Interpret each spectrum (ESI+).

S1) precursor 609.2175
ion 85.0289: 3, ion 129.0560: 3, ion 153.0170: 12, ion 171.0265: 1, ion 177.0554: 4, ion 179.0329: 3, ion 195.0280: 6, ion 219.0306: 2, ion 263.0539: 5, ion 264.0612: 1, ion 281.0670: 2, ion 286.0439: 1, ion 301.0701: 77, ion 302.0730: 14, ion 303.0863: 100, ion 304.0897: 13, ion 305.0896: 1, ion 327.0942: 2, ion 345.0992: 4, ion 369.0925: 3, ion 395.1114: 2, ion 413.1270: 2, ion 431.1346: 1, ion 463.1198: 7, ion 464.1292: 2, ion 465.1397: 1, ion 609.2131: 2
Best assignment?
Ion C29H37O14+, likely [M+H]+ of C29H36O14; structure open. Likely class: Flavonoids. Estimated probability 0.92. Retention 4.0 min.
Ranked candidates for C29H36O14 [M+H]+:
  COc1ccc(C2CC(=O)c3c(O)cc(OC4OC(COC5CC(C)C(O)C(O)C5O)C(O)C(O)C4O)cc3O2)cc1O: 10%
  not listed: 90%

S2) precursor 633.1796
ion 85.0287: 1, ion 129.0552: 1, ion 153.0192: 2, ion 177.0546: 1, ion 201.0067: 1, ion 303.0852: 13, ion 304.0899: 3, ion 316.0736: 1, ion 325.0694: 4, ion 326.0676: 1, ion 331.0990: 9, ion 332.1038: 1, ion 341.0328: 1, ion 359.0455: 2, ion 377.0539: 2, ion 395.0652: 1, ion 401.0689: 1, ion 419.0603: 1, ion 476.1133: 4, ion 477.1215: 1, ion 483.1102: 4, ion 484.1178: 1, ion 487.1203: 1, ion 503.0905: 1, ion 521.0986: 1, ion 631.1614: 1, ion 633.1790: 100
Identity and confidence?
Fragments: 359.0455 C10H15O14+, 331.0990 C12H20NaO9+, 325.0694 C18H13O6+, 303.0852 C16H15O6+, 177.0546 C10H9O3+, 129.0552 C6H9O3+. Likely Neohesperidin, COc1ccc(C2CC(=O)c3c(O)cc(OC4OC(CO)C(O)C(O)C4OC4OC(C)C(O)C(O)C4O)cc3O2)cc1O or a close isomer (C28H34O15, [M+Na]+). Likely class: Flavonoids. Estimated probability 0.88. Retention 4.0 min.
Ranked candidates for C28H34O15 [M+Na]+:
  Neohesperidin, COc1ccc(C2CC(=O)c3c(O)cc(OC4OC(CO)C(O)C(O)C4OC4OC(C)C(O)C(O)C4O)cc3O2)cc1O: 10%
  Hesperidin, COc1ccc(C2CC(=O)c3c(O)cc(OC4OC(COC5OC(C)C(O)C(O)C5O)C(O)C(O)C4O)cc3O2)cc1O: 6%
  COc1cc(C2CC(=O)c3c(O)cc(OC4OC(CO)C(O)C(O)C4OC4OC(C)C(O)C(O)C4O)cc3O2)ccc1O: 6%
  COc1ccc(C=CC(=O)c2c(O)cc(OC3OC(CO)C(O)C(O)C3OC3OC(C)C(O)C(O)C3O)cc2O)cc1O: 6%
  Clematin, COc1cc(C2CC(=O)c3c(O)cc(OC4OC(COC5OC(C)C(O)C(O)C5O)C(O)C(O)C4O)cc3O2)ccc1O: 4%
  not listed: 68%

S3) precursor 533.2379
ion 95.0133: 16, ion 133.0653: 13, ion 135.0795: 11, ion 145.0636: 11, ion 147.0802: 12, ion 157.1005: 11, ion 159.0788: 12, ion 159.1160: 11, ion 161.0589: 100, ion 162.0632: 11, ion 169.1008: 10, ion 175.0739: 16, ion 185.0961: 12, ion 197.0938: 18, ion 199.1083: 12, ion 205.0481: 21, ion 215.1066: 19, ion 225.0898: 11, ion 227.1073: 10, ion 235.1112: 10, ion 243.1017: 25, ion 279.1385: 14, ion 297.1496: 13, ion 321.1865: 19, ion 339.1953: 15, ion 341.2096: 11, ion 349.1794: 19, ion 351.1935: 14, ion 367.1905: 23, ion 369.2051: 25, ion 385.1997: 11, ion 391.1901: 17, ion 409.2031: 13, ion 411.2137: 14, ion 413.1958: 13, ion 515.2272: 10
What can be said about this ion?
[M+H]+ of C28H36O10; a weak lead is Nomilinic acid, CC(=O)OC(CC(=O)O)C1(C)C(C(C)(C)O)CC(=O)C2(C)C1CCC1(C)C(c3ccoc3)OC(=O)C3OC312 or something close to it. Estimated probability 0.51. Retention 4.3 min.
Ranked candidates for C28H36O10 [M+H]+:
  Nomilinic acid, CC(=O)OC(CC(=O)O)C1(C)C(C(C)(C)O)CC(=O)C2(C)C1CCC1(C)C(c3ccoc3)OC(=O)C3OC312: 41%
  CC(=O)OC(C)(C)C1C(=O)CC2(C)C(CCC3(C)C(c4ccoc4)OC(=O)C4OC432)C1(C)C(O)CC(=O)O: 6%
  CC(=O)OC1CC2C(C)(C)OC(=O)CC(O)C2(C)C2C(O)CC3(C)C(c4ccoc4)OC(=O)C4OC43C12C: 5%
  not listed: 48%

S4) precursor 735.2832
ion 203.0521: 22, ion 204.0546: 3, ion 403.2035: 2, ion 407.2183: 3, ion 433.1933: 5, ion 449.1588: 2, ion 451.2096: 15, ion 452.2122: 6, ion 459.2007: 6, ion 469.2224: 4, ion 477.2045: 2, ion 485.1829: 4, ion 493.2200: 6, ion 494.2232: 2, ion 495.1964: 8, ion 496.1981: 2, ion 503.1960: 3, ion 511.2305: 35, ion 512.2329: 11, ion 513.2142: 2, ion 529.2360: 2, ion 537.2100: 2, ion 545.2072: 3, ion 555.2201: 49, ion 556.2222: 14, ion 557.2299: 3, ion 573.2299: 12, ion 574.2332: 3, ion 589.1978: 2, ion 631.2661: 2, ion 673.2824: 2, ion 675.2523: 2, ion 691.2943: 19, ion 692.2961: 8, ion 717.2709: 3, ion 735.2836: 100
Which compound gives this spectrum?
Neutral losses: C6H10O5 to 573.2299, C6H12O6 to 555.2201. Fragments: 691.2943 C33H48NaO14+, 555.2201 C28H36NaO10+, 495.1964 C26H32NaO8+, 493.2200 C27H34NaO7+, 459.2007 C25H31O8+, 203.0521 C6H12NaO6+. [M+Na]+ of C34H48O16; a weak lead is Nomilinic acid glycoside, CC(=O)OC(CC(=O)O)C1(C)C(C(C)(C)O)CC(=O)C2(C)C1CCC(C)(C(OC1OC(CO)C(O)C(O)C1O)c1ccoc1)C21OC1C(=O)O or something close to it. Estimated probability 0.52. Retention 4.3 min.
Ranked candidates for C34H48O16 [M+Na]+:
  Nomilinic acid glycoside, CC(=O)OC(CC(=O)O)C1(C)C(C(C)(C)O)CC(=O)C2(C)C1CCC(C)(C(OC1OC(CO)C(O)C(O)C1O)c1ccoc1)C21OC1C(=O)O: 15%
  not listed: 85%

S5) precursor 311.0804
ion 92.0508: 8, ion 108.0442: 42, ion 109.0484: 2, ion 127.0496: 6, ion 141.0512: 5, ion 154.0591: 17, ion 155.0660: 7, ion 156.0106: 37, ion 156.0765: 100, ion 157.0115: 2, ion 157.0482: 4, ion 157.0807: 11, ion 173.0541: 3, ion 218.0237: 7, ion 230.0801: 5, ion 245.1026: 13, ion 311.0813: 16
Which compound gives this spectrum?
Fragments: 245.1026 C12H13N4O2+, 156.0765 C6H10N3O2+, 156.0106 C6H6NO2S+, 127.0496 C5H7N2O2+, 108.0442 C6H6NO+. [M+H]+ of C12H14N4O4S, probably Sulfadimethoxine, COc1cc(NS(=O)(=O)c2ccc(N)cc2)nc(OC)n1. Likely class: Benzene and substituted derivatives. Estimated probability 0.79. Retention 4.3 min.
Ranked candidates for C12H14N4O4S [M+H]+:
  Sulfadimethoxine, COc1cc(NS(=O)(=O)c2ccc(N)cc2)nc(OC)n1: 79%
  sulphamoprine, COc1cc(OC)nc(NS(=O)(=O)c2ccc(N)cc2)n1: 9%
  Sulfadoxine, COc1ncnc(NS(=O)(=O)c2ccc(N)cc2)c1OC: 5%
  not listed: 7%

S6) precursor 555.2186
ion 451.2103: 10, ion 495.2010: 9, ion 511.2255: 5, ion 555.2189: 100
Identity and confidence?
Peaks explained: 495.2010 C28H31O8+, 451.2103 C27H31O6+. Ion C28H36NaO10+, likely [M+Na]+ of C28H36O10; structure open. Estimated probability 0.85. Retention 5.6 min.

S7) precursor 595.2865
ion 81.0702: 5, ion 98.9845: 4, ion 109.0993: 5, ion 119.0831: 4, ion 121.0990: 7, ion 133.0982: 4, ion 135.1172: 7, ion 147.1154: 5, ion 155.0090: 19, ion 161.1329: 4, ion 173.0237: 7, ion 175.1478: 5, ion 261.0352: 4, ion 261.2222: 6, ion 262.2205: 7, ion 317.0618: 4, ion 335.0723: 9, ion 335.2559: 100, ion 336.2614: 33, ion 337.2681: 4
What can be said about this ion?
Tentatively the lipid LPI 18:3 (C27H47O12P, [M+H]+). Another ion of the same compound would help confirm this. Estimated probability 0.66. Retention 6.3 min.

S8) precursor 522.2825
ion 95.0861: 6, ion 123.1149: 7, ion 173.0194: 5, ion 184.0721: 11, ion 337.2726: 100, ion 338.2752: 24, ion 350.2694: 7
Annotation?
Tentatively the lipid LPS 18:2 (C24H44NO9P, [M+H]+). Estimated probability 0.69. Retention 6.5 min.

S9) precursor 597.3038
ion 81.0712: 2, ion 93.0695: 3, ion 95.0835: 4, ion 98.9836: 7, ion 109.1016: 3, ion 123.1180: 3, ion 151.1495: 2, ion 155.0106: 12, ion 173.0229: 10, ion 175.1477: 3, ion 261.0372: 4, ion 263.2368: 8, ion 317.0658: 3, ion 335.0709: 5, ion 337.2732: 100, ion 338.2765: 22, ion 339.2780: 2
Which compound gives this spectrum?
Assigned ions: 337.2732 C21H37O3+, 263.2368 C18H31O+, 155.0106 C3H8O5P+, 98.9836 H4O4P+. Tentatively the lipid LPI 18:2 (C27H49O12P, [M+H]+). Estimated probability 0.66. Retention 6.6 min.

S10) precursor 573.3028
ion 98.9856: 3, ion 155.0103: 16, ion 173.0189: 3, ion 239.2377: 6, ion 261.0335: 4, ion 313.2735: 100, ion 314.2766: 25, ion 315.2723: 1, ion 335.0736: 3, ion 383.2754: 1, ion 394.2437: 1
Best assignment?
Main product ions: 313.2735 C19H37O3+, 155.0103 C3H8O5P+. Likely the lipid LPI 16:0 (C25H49O12P, [M+H]+). Estimated probability 0.90. Retention 6.7 min.

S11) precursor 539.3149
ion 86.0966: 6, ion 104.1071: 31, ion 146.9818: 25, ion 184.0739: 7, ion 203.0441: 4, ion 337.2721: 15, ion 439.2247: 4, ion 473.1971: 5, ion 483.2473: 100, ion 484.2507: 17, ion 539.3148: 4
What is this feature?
Fragments with one fitting formula: 104.1071 C5H14NO+, 86.0966 C5H12N+. Often a marker: 104.1071 (choline); isomers are possible. No formula scored well. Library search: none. Retention 6.8 min.

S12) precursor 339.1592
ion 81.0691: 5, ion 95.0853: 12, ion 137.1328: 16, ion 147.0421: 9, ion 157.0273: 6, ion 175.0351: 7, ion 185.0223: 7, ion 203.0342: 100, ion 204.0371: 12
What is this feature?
Fragments: 203.0342 C11H7O4+, 137.1328 C10H17+, 95.0853 C7H11+. Likely 8-geranyloxypsoralen, CC(C)=CCCC(C)=CCOc1c2occc2cc2ccc(=O)oc12 or a close isomer (C21H22O4, [M+H]+). Estimated probability 0.71. Retention 7.6 min.
Ranked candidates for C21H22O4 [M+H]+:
  8-geranyloxypsoralen, CC(C)=CCCC(C)=CCOc1c2occc2cc2ccc(=O)oc12: 26%
  CC1=C(COc2c3occc3cc3ccc(=O)oc23)CC(C)(C)CC1: 8%
  not listed: 66%

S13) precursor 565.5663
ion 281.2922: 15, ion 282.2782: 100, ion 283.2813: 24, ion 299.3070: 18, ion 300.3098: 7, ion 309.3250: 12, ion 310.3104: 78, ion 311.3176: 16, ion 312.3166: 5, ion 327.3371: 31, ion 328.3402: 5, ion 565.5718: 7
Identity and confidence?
Fragment formulas: 310.3104 C20H40NO+, 282.2782 C18H36NO+. [M+H]+ of C36H72N2O2; a weak lead is N-[2-(hexadecanoylamino)ethyl]octadecanamide, CCCCCCCCCCCCCCCCCC(=O)NCCNC(=O)CCCCCCCCCCCCCCC or something close to it. Estimated probability 0.52. Retention 8.9 min.
Ranked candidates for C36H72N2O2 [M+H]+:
  N-[2-(hexadecanoylamino)ethyl]octadecanamide, CCCCCCCCCCCCCCCCCC(=O)NCCNC(=O)CCCCCCCCCCCCCCC: 43%
  not listed: 57%

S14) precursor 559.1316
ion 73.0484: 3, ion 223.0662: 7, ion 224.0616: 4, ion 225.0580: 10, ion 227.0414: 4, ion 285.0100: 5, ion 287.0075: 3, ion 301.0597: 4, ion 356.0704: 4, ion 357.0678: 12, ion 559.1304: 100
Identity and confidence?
Reads as siloxane background ion. A better scan would help confirm this. Estimated probability 0.93. Retention 8.9 min.

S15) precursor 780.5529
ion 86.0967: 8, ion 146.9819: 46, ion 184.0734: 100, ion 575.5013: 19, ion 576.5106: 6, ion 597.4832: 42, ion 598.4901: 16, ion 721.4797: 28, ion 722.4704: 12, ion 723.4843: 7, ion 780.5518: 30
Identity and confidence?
Neutral losses: C3H9N to 721.4797. Peaks explained: 722.4704 C38H70NNaO8P+, 598.4901 C33H70NNaO4P+, 146.9819 C2H5NaO4P+, 86.0967 C5H12N+. Tentative composition C42H80NNaO8P+. Likely class: Glycerophospholipids. Estimated probability 0.62. Retention 9.3 min.

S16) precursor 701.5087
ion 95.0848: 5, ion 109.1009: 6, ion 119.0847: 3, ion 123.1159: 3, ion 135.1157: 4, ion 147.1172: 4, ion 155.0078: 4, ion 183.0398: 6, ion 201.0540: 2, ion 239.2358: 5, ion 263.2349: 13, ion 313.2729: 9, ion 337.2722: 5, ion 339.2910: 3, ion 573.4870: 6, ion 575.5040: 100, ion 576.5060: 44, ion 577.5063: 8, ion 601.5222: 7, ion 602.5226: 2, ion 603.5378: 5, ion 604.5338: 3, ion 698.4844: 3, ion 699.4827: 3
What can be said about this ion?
Tentative composition C39H74O8P+. A better scan would help confirm this. Estimated probability 0.73. Retention 9.4 min.
Ranked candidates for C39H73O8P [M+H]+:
  1-palmitoyl-2-linoleoyl-glycero-3-phosphoethanol, CCCCCC=CCC=CCCCCCCCC(=O)OC(COC(=O)CCCCCCCCCCCCCCC)COP(=O)(O)OCC: 30%
  CCCCCC=CCC=CCCCCCCCC(=O)OCC(COP(=O)(O)OCC)OC(=O)CCCCCCCCCCCCCCC: 7%
  CCCCCC=CCC=CCCCCCCCC(=O)OC(COC(=O)C(C)CCCCCCCCCCCCC)COP(=O)(O)OCC: 4%
  not listed: 59%

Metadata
Source given for the study: food metagenome
MS platform: maXis
This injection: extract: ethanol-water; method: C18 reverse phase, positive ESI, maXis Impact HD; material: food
Project: GFOP - Food - Plate1-26;28
Accession: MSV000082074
